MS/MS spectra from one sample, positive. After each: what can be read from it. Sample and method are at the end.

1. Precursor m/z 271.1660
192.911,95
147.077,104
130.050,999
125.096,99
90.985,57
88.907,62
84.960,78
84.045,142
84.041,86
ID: Likely formula C13H22N2O4 ([M+H]+, ion C13H23N2O4+). Likely class: Carboxylic acids and derivatives. (p = 0.89). Retention 134 s.
Peak assignments: 84.045: C4H6NO+ | 125.096: C8H13O+ | 130.050: C5H8NO3+ | 147.077: C5H11N2O3+

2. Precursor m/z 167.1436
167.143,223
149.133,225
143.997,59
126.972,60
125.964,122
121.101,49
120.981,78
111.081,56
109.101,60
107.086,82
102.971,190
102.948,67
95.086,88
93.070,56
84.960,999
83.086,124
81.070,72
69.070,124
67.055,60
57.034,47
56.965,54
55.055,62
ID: Ion formula C11H19O+; adduct and structure open. Some main peaks are unassigned, so the spectrum may be mixed. Retention 187 s.

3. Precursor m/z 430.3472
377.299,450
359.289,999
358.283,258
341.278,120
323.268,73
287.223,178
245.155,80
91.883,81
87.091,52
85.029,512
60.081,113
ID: Small ions: 87.091 C4H11N2+, 85.029 C4H5O2+, 60.081 C3H10N+. Possible markers: 85.029 (the acylcarnitine marker). Formula: undetermined. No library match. Retention 217 s.

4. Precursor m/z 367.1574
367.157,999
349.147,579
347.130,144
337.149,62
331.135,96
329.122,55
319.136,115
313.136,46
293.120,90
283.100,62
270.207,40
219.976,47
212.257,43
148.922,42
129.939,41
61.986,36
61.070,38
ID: Precursor loses H2O to 349.147, 2 H2O to 331.135. Ranked ion formulas (unconfirmed): C19H27O5S+ (score 0.25, explains 63%). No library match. Retention 315 s.

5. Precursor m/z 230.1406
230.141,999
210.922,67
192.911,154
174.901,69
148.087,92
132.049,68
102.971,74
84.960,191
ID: Ion formula probably C12H16N5+. Retention 359 s.

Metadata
Source: Homo sapiens
Mass spectrometer: Q Exactive
Study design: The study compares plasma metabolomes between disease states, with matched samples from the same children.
Extract: methanol-water 4:1
Material: blood plasma
Clinical group: other illness (unspecified)
Method: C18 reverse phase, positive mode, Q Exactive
Project: Kawasaki Disease - Blood Plasma - Untargeted LC-MS
